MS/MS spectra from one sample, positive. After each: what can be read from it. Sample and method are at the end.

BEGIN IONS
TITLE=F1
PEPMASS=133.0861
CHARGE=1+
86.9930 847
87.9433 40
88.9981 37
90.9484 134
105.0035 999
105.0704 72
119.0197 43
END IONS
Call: Best ion formula, uncertain: C6H13O3+. Some main peaks are unassigned, so the spectrum may be mixed. RT 4.6 min.

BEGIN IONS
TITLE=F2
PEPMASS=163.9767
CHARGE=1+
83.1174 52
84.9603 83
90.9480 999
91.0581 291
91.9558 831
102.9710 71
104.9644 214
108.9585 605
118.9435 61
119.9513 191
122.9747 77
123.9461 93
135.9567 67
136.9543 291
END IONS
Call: Reads as inorganic or metal-containing ion. RT 4.7 min.

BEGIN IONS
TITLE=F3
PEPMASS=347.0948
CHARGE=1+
50.9740 17
59.0094 20
64.9643 17
107.0191 21
113.8698 19
156.8814 17
185.0431 35 C6H10NaO5+ (loss of C6H10O5)
208.9027 19
245.0632 185 C8H14NaO7+ (loss of C4H6O3)
249.9987 21
265.2149 22
287.0753 22 C12H15O8+ (loss of H5NaO2)
304.7322 19
347.0952 999 precursor
END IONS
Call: Best ion formula, uncertain: C12H20NaO10+. RT 4.7 min.

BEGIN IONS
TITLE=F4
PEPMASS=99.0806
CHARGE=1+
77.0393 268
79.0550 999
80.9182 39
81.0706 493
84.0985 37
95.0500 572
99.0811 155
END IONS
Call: C6H11O+; most likely C6H10O as [M+H]+. No structure assigned. RT 4.7 min.

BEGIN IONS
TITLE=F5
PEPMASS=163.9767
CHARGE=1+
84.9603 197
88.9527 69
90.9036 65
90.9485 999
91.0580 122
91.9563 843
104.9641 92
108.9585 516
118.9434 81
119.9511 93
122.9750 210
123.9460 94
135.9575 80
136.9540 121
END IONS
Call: Reads as inorganic or metal-containing ion. RT 4.7 min.

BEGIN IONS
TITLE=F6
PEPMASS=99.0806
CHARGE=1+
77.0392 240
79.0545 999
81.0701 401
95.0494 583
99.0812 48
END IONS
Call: C6H11O+; most likely C6H10O as [M+H]+. No structure assigned. RT 4.8 min.

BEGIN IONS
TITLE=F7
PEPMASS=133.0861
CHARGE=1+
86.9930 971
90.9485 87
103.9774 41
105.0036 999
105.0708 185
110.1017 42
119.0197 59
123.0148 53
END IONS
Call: Best ion formula, uncertain: C6H13O3+. Some main peaks are unassigned, so the spectrum may be mixed. RT 4.8 min.

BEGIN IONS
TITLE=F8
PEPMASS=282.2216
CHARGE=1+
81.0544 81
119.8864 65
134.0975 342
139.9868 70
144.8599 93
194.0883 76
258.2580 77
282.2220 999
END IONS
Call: Composition C20H28N+; not identified further. This scan alone may not settle the call. RT 4.8 min.

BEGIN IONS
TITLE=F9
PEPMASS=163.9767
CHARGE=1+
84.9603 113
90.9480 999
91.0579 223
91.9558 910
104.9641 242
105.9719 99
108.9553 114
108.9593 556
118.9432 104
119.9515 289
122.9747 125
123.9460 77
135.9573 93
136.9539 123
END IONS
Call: Reads as inorganic or metal-containing ion. RT 4.8 min.

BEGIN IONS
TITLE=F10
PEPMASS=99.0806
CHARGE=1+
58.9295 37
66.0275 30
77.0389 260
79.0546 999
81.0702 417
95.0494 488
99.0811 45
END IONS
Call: C6H11O+; most likely C6H10O as [M+H]+. No structure assigned. RT 4.8 min.

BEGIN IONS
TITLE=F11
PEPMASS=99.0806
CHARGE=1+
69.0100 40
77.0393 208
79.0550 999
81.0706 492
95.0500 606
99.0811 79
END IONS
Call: C6H11O+; most likely C6H10O as [M+H]+. No structure assigned. RT 4.9 min.

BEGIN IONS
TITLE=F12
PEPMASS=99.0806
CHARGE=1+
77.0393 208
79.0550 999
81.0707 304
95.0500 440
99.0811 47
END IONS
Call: C6H11O+; most likely C6H10O as [M+H]+. No structure assigned. RT 5.0 min.

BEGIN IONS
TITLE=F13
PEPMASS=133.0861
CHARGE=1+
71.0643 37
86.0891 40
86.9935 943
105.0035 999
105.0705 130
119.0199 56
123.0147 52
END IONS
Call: Best ion formula, uncertain: C6H13O3+. Some main peaks are unassigned, so the spectrum may be mixed. RT 5.0 min.

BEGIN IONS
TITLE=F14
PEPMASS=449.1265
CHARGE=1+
79.8939 53
98.0173 48
271.3328 61
347.0974 249 C14H19O10+ (loss of C2H7NaO3)
449.1265 999 precursor
END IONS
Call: Best ion formula, uncertain: C16H26NaO13+. This scan alone may not settle the call. RT 5.0 min.
Structure candidates for C16H26O13 [M+Na]+, most likely first: COC(=O)C1(C)OC2OC(CO)C(OC3OC(CO)C(O)C(O)C3O)C(O)C2O1, p=12%; O=C1CC(OC2OC(CO)C(OC3OC(CO)C(O)C(O)C3O)C(O)C2O)CO1, p=3%; other, p=85%

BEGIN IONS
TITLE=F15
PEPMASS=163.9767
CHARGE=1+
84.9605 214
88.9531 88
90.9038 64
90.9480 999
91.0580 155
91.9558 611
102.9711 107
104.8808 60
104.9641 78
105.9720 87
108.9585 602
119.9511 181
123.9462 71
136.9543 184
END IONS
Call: Reads as inorganic or metal-containing ion. RT 5.0 min.

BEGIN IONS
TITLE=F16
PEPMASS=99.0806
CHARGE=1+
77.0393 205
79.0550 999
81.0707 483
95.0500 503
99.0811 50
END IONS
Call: C6H11O+; most likely C6H10O as [M+H]+. No structure assigned. RT 5.1 min.

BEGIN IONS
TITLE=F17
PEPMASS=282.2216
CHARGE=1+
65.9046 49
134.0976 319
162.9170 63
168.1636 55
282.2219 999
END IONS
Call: Composition C20H28N+; not identified further. This scan alone may not settle the call. RT 5.1 min.

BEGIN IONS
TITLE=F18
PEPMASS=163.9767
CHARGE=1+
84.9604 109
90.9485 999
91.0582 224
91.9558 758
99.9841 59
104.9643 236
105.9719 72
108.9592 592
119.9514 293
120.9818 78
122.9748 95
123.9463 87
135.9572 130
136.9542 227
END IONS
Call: Reads as inorganic or metal-containing ion. RT 5.1 min.

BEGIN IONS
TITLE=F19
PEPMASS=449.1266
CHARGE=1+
122.1232 33
127.0468 43
141.1165 37
160.9739 37
260.9229 39
279.8239 35
287.0756 68 C12H15O8+ (loss of C4H11NaO5)
347.0959 260 C12H20NaO10+ (loss of C4H6O3)
383.9893 42
449.1275 999 precursor
END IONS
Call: Best ion formula, uncertain: C16H26NaO13+. RT 5.1 min.
Structure candidates for C16H26O13 [M+Na]+, most likely first: COC(=O)C1(C)OC2OC(CO)C(OC3OC(CO)C(O)C(O)C3O)C(O)C2O1, p=20%; O=C1CC(OC2OC(CO)C(OC3OC(CO)C(O)C(O)C3O)C(O)C2O)CO1, p=5%; 2,3-Di-O-acyltrehalose, CC(=O)OC1C(OC2OC(CO)C(O)C(O)C2O)OC(CO)C(O)C1OC(C)=O, p=3%; other, p=72%

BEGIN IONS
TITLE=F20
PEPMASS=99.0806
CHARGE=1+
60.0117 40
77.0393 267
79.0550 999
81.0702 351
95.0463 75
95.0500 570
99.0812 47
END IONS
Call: C6H11O+; most likely C6H10O as [M+H]+. No structure assigned. RT 5.2 min.

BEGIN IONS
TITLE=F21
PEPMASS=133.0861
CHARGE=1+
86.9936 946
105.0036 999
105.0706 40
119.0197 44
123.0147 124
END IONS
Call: Best ion formula, uncertain: C6H13O3+. Some main peaks are unassigned, so the spectrum may be mixed. RT 5.2 min.

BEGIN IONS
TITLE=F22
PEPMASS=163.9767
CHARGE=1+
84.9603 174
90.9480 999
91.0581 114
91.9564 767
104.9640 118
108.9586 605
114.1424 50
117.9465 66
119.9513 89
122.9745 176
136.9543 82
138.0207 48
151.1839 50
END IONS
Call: Reads as inorganic or metal-containing ion. RT 5.2 min.

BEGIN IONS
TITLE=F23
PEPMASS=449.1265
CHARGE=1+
68.9725 37
112.1061 34
140.1763 50
169.9688 38
204.0813 43
220.9217 40
347.0982 173 C14H19O10+ (loss of C2H7NaO3)
449.1273 999 precursor
END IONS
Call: Best ion formula, uncertain: C16H26NaO13+. This scan alone may not settle the call. RT 5.2 min.
Structure candidates for C16H26O13 [M+Na]+, most likely first: COC(=O)C1(C)OC2OC(CO)C(OC3OC(CO)C(O)C(O)C3O)C(O)C2O1, p=20%; O=C1CC(OC2OC(CO)C(OC3OC(CO)C(O)C(O)C3O)C(O)C2O)CO1, p=3%; other, p=77%

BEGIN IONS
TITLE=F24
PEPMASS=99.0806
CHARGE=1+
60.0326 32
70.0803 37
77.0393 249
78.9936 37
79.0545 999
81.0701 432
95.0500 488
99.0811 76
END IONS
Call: C6H11O+; most likely C6H10O as [M+H]+. No structure assigned. RT 5.2 min.

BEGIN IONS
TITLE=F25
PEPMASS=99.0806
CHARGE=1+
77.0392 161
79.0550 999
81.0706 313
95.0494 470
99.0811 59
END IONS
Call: C6H11O+; most likely C6H10O as [M+H]+. No structure assigned. RT 5.3 min.

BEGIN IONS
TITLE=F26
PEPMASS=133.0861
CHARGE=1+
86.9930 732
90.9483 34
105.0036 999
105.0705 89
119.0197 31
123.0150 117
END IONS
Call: Best ion formula, uncertain: C6H13O3+. Some main peaks are unassigned, so the spectrum may be mixed. RT 5.3 min.

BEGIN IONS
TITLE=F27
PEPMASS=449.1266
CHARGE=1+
64.0517 53
107.1233 54
205.9957 64
347.0984 337 C14H19O10+ (loss of C2H7NaO3)
433.6757 57
449.1272 999 precursor
END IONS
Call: Best ion formula, uncertain: C16H26NaO13+. This scan alone may not settle the call. RT 5.3 min.
Structure candidates for C16H26O13 [M+Na]+, most likely first: COC(=O)C1(C)OC2OC(CO)C(OC3OC(CO)C(O)C(O)C3O)C(O)C2O1, p=20%; O=C1CC(OC2OC(CO)C(OC3OC(CO)C(O)C(O)C3O)C(O)C2O)CO1, p=3%; other, p=77%

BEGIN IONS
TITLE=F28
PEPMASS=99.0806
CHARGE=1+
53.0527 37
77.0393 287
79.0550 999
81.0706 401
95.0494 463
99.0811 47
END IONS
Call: C6H11O+; most likely C6H10O as [M+H]+. No structure assigned. RT 5.3 min.

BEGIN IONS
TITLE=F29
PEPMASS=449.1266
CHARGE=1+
54.0082 32
123.9324 32
287.0766 50 C12H15O8+ (loss of C4H11NaO5)
347.0984 177 C14H19O10+ (loss of C2H7NaO3)
366.6635 32
449.1271 999 precursor
END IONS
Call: C16H26NaO13+; most likely C16H26O13 as [M+Na]+. No structure assigned. RT 5.4 min.
Structure candidates for C16H26O13 [M+Na]+, most likely first: COC(=O)C1(C)OC2OC(CO)C(OC3OC(CO)C(O)C(O)C3O)C(O)C2O1, p=28%; O=C1CC(OC2OC(CO)C(OC3OC(CO)C(O)C(O)C3O)C(O)C2O)CO1, p=5%; other, p=67%

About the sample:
Instrument: Thermo Fusion
Sample: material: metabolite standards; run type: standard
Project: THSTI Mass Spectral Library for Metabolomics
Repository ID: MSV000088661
